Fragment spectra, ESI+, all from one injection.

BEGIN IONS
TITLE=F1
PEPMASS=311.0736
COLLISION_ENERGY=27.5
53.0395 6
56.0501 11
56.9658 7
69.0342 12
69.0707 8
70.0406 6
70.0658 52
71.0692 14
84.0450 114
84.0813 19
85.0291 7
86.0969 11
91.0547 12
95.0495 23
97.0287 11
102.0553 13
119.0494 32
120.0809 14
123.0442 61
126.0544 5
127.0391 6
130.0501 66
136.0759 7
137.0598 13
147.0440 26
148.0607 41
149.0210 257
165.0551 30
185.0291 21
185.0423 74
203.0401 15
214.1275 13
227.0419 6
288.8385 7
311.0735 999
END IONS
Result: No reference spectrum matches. No formula scored well. Precursor loses C6H10O5 to 149.0210. Fragments with one fitting formula: 148.0607 C5H10NO4+, 137.0598 C8H9O2+, 130.0501 C5H8NO3+, 123.0442 C7H7O2+, 120.0809 C8H10N+, 102.0553 C4H8NO2+, 95.0495 C6H7O+, 84.0813 C5H10N+.

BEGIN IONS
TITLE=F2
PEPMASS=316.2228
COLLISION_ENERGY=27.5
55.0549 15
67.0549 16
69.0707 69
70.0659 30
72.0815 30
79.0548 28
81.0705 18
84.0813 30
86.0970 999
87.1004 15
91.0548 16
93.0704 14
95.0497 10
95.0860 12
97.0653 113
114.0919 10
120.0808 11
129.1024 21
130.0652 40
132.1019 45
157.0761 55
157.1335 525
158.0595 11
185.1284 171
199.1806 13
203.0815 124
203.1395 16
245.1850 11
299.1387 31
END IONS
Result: C15H30N3O4+; most likely C15H29N3O4 as [M+H]+. No structure assigned. (p = 0.78).
Peaks: m/z 69.0707 C5H9+; m/z 86.0970 C5H12N+; m/z 97.0653 C6H9O+; m/z 130.0652 C9H8N+; m/z 132.1019 C6H14NO2+; m/z 157.0761 C10H9N2+; m/z 157.1335 C8H17N2O+; m/z 185.1284 C9H17N2O2+

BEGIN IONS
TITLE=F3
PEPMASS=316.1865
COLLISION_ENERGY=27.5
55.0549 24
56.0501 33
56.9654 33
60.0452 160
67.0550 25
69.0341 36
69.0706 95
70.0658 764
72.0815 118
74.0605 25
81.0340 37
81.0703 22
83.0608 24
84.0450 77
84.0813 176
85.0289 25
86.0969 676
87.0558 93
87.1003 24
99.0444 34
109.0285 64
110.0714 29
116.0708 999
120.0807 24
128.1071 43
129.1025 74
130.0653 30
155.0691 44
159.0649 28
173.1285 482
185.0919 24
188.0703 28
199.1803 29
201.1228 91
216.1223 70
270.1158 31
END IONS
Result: Tentatively Ser-Leu-Pro, CC(C)CC(NC(=O)C(N)CO)C(=O)N1CCCC1C(=O)O or a related isomer (C14H25N3O5, [M+H]+). Class: Carboxylic acids and derivatives. (p = 0.52).
Ranked candidates for C14H25N3O5 [M+H]+: Ser-Ile-Pro, CCC(C)C(NC(=O)C(N)CO)C(=O)N1CCCC1C(=O)O (0.17); Ser-Leu-Pro, CC(C)CC(NC(=O)C(N)CO)C(=O)N1CCCC1C(=O)O (0.05); Ile-Ser-Pro, CCC(C)C(N)C(=O)NC(CO)C(=O)N1CCCC1C(=O)O (0.05); other (0.73)
Peaks: m/z 60.0452 C2H6NO+; m/z 69.0706 C5H9+; m/z 70.0658 C4H8N+; m/z 72.0815 C4H10N+; m/z 84.0450 C4H6NO+; m/z 84.0813 C5H10N+; m/z 86.0969 C5H12N+; m/z 87.0558 C3H7N2O+; m/z 109.0285 C6H5O2+; m/z 116.0708 C5H10NO2+; m/z 128.1071 C7H14NO+; m/z 129.1025 C6H13N2O+; m/z 173.1285 C8H17N2O2+; m/z 201.1228 C9H17N2O3+; m/z 216.1223 C10H18NO4+

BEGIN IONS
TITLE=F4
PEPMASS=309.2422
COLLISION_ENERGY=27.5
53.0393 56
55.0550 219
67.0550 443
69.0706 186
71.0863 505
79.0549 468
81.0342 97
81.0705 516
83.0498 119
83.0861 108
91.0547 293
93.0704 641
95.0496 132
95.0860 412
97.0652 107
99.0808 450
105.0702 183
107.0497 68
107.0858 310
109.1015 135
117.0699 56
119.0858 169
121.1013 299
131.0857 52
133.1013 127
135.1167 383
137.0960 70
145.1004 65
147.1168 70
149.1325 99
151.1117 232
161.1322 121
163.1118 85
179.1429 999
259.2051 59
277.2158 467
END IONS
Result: A weak lead: FA 18:3;O methyl ester, C19H32O3, [M+H]+. (p = 0.65).
Peaks: m/z 53.0393 C4H5+; m/z 55.0550 C4H7+; m/z 67.0550 C5H7+; m/z 69.0706 C5H9+; m/z 71.0863 C5H11+; m/z 79.0549 C6H7+; m/z 81.0342 C5H5O+; m/z 81.0705 C6H9+; m/z 83.0498 C5H7O+; m/z 83.0861 C6H11+; m/z 91.0547 C7H7+; m/z 93.0704 C7H9+; m/z 95.0496 C6H7O+; m/z 95.0860 C7H11+; m/z 97.0652 C6H9O+; m/z 99.0808 C6H11O+; m/z 105.0702 C8H9+; m/z 107.0497 C7H7O+; m/z 107.0858 C8H11+; m/z 109.1015 C8H13+; m/z 117.0699 C9H9+; m/z 119.0858 C9H11+; m/z 121.1013 C9H13+; m/z 131.0857 C10H11+; m/z 133.1013 C10H13+; m/z 135.1167 C10H15+; m/z 137.0960 C9H13O+; m/z 145.1004 C11H13+; m/z 147.1168 C11H15+; m/z 149.1325 C11H17+; m/z 151.1117 C10H15O+; m/z 161.1322 C12H17+; m/z 163.1118 C11H15O+; m/z 179.1429 C12H19O+; m/z 259.2051 C18H27O+ (CH6O2 lost); m/z 277.2158 C18H29O2+ (CH4O lost)

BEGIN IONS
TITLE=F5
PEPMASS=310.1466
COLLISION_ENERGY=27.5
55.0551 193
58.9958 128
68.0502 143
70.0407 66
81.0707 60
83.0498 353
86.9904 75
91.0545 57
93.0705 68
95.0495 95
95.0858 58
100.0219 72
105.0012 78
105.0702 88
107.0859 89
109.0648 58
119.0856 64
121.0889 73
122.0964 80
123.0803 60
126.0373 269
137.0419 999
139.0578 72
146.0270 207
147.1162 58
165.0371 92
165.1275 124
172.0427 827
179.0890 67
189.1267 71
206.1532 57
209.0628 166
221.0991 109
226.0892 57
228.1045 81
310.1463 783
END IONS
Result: C16H24NO3S+; most likely C16H23NO3S as [M+H]+. No structure assigned. Class: Carboxylic acids and derivatives. (p = 0.85).
Peaks: m/z 55.0551 C4H7+; m/z 58.9958 C2H3S+; m/z 68.0502 C4H6N+; m/z 81.0707 C6H9+; m/z 83.0498 C5H7O+; m/z 86.9904 C3H3OS+; m/z 91.0545 C7H7+; m/z 93.0705 C7H9+; m/z 95.0495 C6H7O+; m/z 95.0858 C7H11+; m/z 100.0219 C4H6NS+; m/z 105.0012 C3H5O2S+; m/z 105.0702 C8H9+; m/z 107.0859 C8H11+; m/z 109.0648 C7H9O+; m/z 119.0856 C9H11+; m/z 122.0964 C8H12N+; m/z 123.0803 C8H11O+; m/z 126.0373 C6H8NS+; m/z 137.0419 C8H9S+; m/z 139.0578 C8H11S+; m/z 146.0270 C5H8NO2S+; m/z 147.1162 C11H15+; m/z 165.0371 C9H9OS+; m/z 165.1275 C11H17O+; m/z 172.0427 C7H10NO2S+; m/z 179.0890 C11H15S+; m/z 189.1267 C13H17O+; m/z 206.1532 C13H20NO+; m/z 209.0628 C11H13O2S+; m/z 221.0991 C13H17OS+ (C3H7NO2 lost); m/z 226.0892 C11H16NO2S+ (C5H8O lost); m/z 310.1463 C16H24NO3S+ (precursor)

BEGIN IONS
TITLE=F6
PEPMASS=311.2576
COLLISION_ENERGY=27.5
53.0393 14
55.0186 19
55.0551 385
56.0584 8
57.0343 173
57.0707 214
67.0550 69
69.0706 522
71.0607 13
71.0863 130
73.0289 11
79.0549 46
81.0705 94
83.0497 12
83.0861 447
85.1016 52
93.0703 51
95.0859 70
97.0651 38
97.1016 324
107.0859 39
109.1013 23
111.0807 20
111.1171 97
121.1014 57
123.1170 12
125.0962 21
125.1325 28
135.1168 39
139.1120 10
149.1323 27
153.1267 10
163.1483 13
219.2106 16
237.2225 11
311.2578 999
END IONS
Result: A weak lead: MG 16:1, C19H36O4, [M+H-H2O]+. (p = 0.52).
Peaks: m/z 55.0551 C4H7+; m/z 57.0343 C3H5O+; m/z 57.0707 C4H9+; m/z 67.0550 C5H7+; m/z 69.0706 C5H9+; m/z 71.0863 C5H11+; m/z 79.0549 C6H7+; m/z 81.0705 C6H9+; m/z 83.0861 C6H11+; m/z 85.1016 C6H13+; m/z 93.0703 C7H9+; m/z 95.0859 C7H11+; m/z 97.0651 C6H9O+; m/z 97.1016 C7H13+; m/z 107.0859 C8H11+; m/z 109.1013 C8H13+; m/z 111.1171 C8H15+; m/z 121.1014 C9H13+; m/z 125.0962 C8H13O+; m/z 125.1325 C9H17+; m/z 135.1168 C10H15+; m/z 149.1323 C11H17+; m/z 311.2578 C19H35O3+ (precursor)

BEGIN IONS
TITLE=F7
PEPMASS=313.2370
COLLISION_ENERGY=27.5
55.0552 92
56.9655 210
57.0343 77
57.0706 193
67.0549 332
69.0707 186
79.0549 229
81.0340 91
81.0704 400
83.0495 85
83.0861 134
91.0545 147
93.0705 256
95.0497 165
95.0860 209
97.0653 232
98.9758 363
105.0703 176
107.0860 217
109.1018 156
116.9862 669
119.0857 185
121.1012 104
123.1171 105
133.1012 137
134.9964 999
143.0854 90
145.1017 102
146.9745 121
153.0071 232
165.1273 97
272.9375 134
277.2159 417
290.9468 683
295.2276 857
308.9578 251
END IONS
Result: C18H33O4+; most likely C18H32O4 as [M+H]+. No structure assigned. (p = 0.76).
Peaks: m/z 55.0552 C4H7+; m/z 57.0343 C3H5O+; m/z 57.0706 C4H9+; m/z 67.0549 C5H7+; m/z 69.0707 C5H9+; m/z 79.0549 C6H7+; m/z 81.0340 C5H5O+; m/z 81.0704 C6H9+; m/z 83.0495 C5H7O+; m/z 83.0861 C6H11+; m/z 91.0545 C7H7+; m/z 93.0705 C7H9+; m/z 95.0497 C6H7O+; m/z 95.0860 C7H11+; m/z 97.0653 C6H9O+; m/z 105.0703 C8H9+; m/z 107.0860 C8H11+; m/z 109.1018 C8H13+; m/z 119.0857 C9H11+; m/z 121.1012 C9H13+; m/z 123.1171 C9H15+; m/z 133.1012 C10H13+; m/z 143.0854 C11H11+; m/z 145.1017 C11H13+; m/z 165.1273 C11H17O+; m/z 277.2159 C18H29O2+ (2 H2O lost); m/z 295.2276 C18H31O3+ (H2O lost)

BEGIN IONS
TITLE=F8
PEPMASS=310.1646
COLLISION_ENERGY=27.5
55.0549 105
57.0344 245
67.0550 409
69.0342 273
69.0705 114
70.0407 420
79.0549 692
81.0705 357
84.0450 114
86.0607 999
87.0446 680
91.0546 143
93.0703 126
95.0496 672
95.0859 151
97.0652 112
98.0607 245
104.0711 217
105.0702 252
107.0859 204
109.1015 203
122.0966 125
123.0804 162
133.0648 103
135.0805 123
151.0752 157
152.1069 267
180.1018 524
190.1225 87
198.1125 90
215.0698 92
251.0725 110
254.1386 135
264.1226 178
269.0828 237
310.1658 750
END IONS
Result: Best ion formula, uncertain: C16H24NO5+. (p = 0.81).
Peaks: m/z 55.0549 C4H7+; m/z 57.0344 C3H5O+; m/z 67.0550 C5H7+; m/z 69.0342 C4H5O+; m/z 69.0705 C5H9+; m/z 79.0549 C6H7+; m/z 81.0705 C6H9+; m/z 84.0450 C4H6NO+; m/z 86.0607 C4H8NO+; m/z 87.0446 C4H7O2+; m/z 91.0546 C7H7+; m/z 93.0703 C7H9+; m/z 95.0496 C6H7O+; m/z 95.0859 C7H11+; m/z 97.0652 C6H9O+; m/z 98.0607 C5H8NO+; m/z 104.0711 C4H10NO2+; m/z 105.0702 C8H9+; m/z 107.0859 C8H11+; m/z 109.1015 C8H13+; m/z 122.0966 C8H12N+; m/z 123.0804 C8H11O+; m/z 133.0648 C9H9O+; m/z 135.0805 C9H11O+; m/z 151.0752 C9H11O2+; m/z 152.1069 C9H14NO+; m/z 180.1018 C10H14NO2+; m/z 190.1225 C12H16NO+; m/z 198.1125 C10H16NO3+; m/z 215.0698 C13H11O3+ (C3H13NO2 lost); m/z 254.1386 C13H20NO4+ (C3H4O lost); m/z 264.1226 C14H18NO4+ (C2H6O lost); m/z 310.1658 C16H24NO5+ (precursor)

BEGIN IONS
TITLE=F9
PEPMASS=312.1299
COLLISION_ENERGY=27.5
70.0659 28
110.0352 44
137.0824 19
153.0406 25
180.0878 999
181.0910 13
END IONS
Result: [M+H]+ of C12H17N5O5, probably N2,N2-Dimethylguanosine, CN(C)c1nc2c(ncn2C2OC(CO)C(O)C2O)c(=O)[nH]1. Class: Purine nucleosides. (p = 0.87).
Ranked candidates for C12H17N5O5 [M+H]+: N2,N2-Dimethylguanosine, CN(C)c1nc2c(ncn2C2OC(CO)C(O)C2O)c(=O)[nH]1 (0.87); other (0.13)
Peaks: m/z 110.0352 C4H4N3O+; m/z 180.0878 C7H10N5O+ from *n1cnc2c(=O)[nH]c(N(C)C)nc21

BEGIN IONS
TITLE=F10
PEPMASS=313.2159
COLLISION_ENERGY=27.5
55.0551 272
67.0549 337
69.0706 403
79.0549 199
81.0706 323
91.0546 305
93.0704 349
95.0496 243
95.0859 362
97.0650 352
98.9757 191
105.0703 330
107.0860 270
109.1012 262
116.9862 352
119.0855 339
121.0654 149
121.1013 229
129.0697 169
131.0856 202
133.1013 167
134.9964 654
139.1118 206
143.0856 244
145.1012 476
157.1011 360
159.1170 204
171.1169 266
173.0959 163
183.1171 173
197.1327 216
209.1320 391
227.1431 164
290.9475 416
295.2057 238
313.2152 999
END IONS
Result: The ion is C21H29O2+. (p = 1.00).
Ranked candidates: dydrogesterone, CC(=O)C1CCC2C3C=CC4=CC(=O)CCC4(C)C3CCC12C as [M+H]+ (0.17); CC=C(C)C1C(C)=CC2C(O)CCC(C)C2C1=CC=CCC(=O)O as [M+H-H2O]+ (0.09); C=C1C(OC(=O)C=C(C)CC)CC(C(C)C)C2C(=CC)C(=O)CC12 as [M+H-H2O]+ (0.08); Tibolone, C#CC1(O)CCC2C3C(C)CC4=C(CCC(=O)C4)C3CCC21C as [M+H]+ (0.04); other (0.62)
Peaks: m/z 55.0551 C4H7+; m/z 67.0549 C5H7+; m/z 69.0706 C5H9+; m/z 79.0549 C6H7+; m/z 81.0706 C6H9+; m/z 91.0546 C7H7+; m/z 93.0704 C7H9+; m/z 95.0496 C6H7O+; m/z 95.0859 C7H11+; m/z 97.0650 C6H9O+; m/z 105.0703 C8H9+; m/z 107.0860 C8H11+; m/z 109.1012 C8H13+; m/z 119.0855 C9H11+; m/z 121.0654 C8H9O+; m/z 121.1013 C9H13+; m/z 129.0697 C10H9+; m/z 131.0856 C10H11+; m/z 133.1013 C10H13+; m/z 139.1118 C9H15O+; m/z 143.0856 C11H11+; m/z 145.1012 C11H13+; m/z 157.1011 C12H13+; m/z 159.1170 C12H15+; m/z 171.1169 C13H15+; m/z 173.0959 C12H13O+; m/z 183.1171 C14H15+; m/z 197.1327 C15H17+; m/z 209.1320 C16H17+; m/z 227.1431 C16H19O+ (C5H10O lost); m/z 295.2057 C21H27O+ (H2O lost); m/z 313.2152 C21H29O2+ (precursor)

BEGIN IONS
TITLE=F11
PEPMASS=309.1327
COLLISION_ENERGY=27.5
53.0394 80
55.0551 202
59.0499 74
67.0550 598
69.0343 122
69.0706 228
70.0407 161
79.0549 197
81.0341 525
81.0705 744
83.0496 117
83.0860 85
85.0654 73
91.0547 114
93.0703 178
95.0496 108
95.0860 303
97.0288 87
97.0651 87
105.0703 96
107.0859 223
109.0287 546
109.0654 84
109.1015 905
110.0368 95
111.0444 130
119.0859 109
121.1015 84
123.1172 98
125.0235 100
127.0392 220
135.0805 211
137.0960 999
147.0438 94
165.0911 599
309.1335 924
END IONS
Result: C16H21O6+; most likely C16H20O6 as [M+H]+. No structure assigned. (p = 0.75).
Peaks: m/z 53.0394 C4H5+; m/z 55.0551 C4H7+; m/z 59.0499 C3H7O+; m/z 67.0550 C5H7+; m/z 69.0343 C4H5O+; m/z 69.0706 C5H9+; m/z 79.0549 C6H7+; m/z 81.0341 C5H5O+; m/z 81.0705 C6H9+; m/z 83.0496 C5H7O+; m/z 83.0860 C6H11+; m/z 85.0654 C5H9O+; m/z 91.0547 C7H7+; m/z 93.0703 C7H9+; m/z 95.0496 C6H7O+; m/z 95.0860 C7H11+; m/z 97.0288 C5H5O2+; m/z 97.0651 C6H9O+; m/z 105.0703 C8H9+; m/z 107.0859 C8H11+; m/z 109.0287 C6H5O2+; m/z 109.0654 C7H9O+; m/z 109.1015 C8H13+; m/z 111.0444 C6H7O2+; m/z 119.0859 C9H11+; m/z 121.1015 C9H13+; m/z 123.1172 C9H15+; m/z 125.0235 C6H5O3+; m/z 127.0392 C6H7O3+; m/z 135.0805 C9H11O+; m/z 137.0960 C9H13O+; m/z 147.0438 C9H7O2+; m/z 165.0911 C10H13O2+; m/z 309.1335 C16H21O6+ (precursor)

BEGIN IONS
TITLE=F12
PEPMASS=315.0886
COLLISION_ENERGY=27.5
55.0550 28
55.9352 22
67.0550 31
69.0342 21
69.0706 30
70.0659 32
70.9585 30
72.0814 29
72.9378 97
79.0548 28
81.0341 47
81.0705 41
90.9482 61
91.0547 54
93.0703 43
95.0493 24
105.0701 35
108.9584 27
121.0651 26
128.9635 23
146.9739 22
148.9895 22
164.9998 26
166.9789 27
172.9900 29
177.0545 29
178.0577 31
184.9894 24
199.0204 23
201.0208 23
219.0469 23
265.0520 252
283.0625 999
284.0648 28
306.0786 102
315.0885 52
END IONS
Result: Likely iron adduct ion: FeC14H22NO2Na+. (p = 0.64).

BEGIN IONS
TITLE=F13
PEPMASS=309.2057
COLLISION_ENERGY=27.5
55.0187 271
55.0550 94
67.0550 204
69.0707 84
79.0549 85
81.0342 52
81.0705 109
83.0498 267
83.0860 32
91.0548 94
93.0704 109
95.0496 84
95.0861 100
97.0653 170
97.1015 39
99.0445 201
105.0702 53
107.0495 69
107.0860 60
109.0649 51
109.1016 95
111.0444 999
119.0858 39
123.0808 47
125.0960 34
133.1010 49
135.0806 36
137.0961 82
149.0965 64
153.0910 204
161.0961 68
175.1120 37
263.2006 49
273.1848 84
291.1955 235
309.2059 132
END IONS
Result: A weak lead: FA 18:4;O2, C18H28O4, [M+H]+. (p = 0.56).
Peaks: m/z 55.0187 C3H3O+; m/z 55.0550 C4H7+; m/z 67.0550 C5H7+; m/z 69.0707 C5H9+; m/z 79.0549 C6H7+; m/z 81.0342 C5H5O+; m/z 81.0705 C6H9+; m/z 83.0498 C5H7O+; m/z 91.0548 C7H7+; m/z 93.0704 C7H9+; m/z 95.0496 C6H7O+; m/z 95.0861 C7H11+; m/z 97.0653 C6H9O+; m/z 99.0445 C5H7O2+; m/z 105.0702 C8H9+; m/z 107.0495 C7H7O+; m/z 107.0860 C8H11+; m/z 109.0649 C7H9O+; m/z 109.1016 C8H13+; m/z 111.0444 C6H7O2+; m/z 123.0808 C8H11O+; m/z 133.1010 C10H13+; m/z 137.0961 C9H13O+; m/z 149.0965 C10H13O+; m/z 153.0910 C9H13O2+; m/z 161.0961 C11H13O+; m/z 263.2006 C17H27O2+ (CH2O2 lost); m/z 273.1848 C18H25O2+ (2 H2O lost); m/z 291.1955 C18H27O3+ (H2O lost); m/z 309.2059 C18H29O4+ (precursor)

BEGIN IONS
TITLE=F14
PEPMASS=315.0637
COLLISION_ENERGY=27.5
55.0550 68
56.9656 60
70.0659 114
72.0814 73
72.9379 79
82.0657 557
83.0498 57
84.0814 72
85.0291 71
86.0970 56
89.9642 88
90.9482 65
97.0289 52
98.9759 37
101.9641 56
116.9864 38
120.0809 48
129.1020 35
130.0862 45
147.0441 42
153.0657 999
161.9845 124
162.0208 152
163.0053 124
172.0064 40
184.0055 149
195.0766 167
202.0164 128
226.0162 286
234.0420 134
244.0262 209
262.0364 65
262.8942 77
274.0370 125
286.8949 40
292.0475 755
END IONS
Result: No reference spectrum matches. No formula scored well. Fragments with one fitting formula: 153.0657 C7H9N2O2+, 97.0289 C5H5O2+, 86.0970 C5H12N+, 82.0657 C5H8N+.

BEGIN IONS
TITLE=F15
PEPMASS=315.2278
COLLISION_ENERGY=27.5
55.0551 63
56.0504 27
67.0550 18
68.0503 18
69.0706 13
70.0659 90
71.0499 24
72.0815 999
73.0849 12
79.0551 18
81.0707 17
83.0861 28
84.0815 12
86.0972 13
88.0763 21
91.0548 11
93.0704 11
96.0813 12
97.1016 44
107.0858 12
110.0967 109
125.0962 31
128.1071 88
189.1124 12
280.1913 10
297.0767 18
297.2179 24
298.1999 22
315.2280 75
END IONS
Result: C16H31N2O4+; most likely C16H30N2O4 as [M+H]+. No structure assigned. (p = 0.84).
Peaks: m/z 55.0551 C4H7+; m/z 70.0659 C4H8N+; m/z 72.0815 C4H10N+; m/z 97.1016 C7H13+; m/z 110.0967 C7H12N+; m/z 128.1071 C7H14NO+; m/z 315.2280 C16H31N2O4+ (precursor)

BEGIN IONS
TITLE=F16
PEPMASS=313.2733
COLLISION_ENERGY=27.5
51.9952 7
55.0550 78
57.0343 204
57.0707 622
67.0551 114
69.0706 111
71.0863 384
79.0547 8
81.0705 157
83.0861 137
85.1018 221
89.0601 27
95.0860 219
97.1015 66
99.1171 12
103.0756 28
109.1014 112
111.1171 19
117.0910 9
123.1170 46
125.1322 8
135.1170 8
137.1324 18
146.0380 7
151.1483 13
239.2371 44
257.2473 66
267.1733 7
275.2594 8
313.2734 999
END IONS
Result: Probably MG 16:0, C19H38O4, as [M+H-H2O]+. (p = 0.84).
Peaks: m/z 55.0550 C4H7+; m/z 57.0343 C3H5O+; m/z 57.0707 C4H9+; m/z 67.0551 C5H7+; m/z 69.0706 C5H9+; m/z 71.0863 C5H11+; m/z 81.0705 C6H9+; m/z 83.0861 C6H11+; m/z 85.1018 C6H13+; m/z 95.0860 C7H11+; m/z 97.1015 C7H13+; m/z 103.0756 C5H11O2+; m/z 109.1014 C8H13+; m/z 123.1170 C9H15+; m/z 239.2371 C16H31O+ (C3H6O2 lost); m/z 257.2473 C16H33O2+ (C3H4O lost); m/z 313.2734 C19H37O3+ (precursor)

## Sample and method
Species named by the depositors: Vachellia farnesiana
Mass spectrometer: Q Exactive
Title: Reference metabolome of Vachellia farnesiana, several tissues, redundant spectra removed
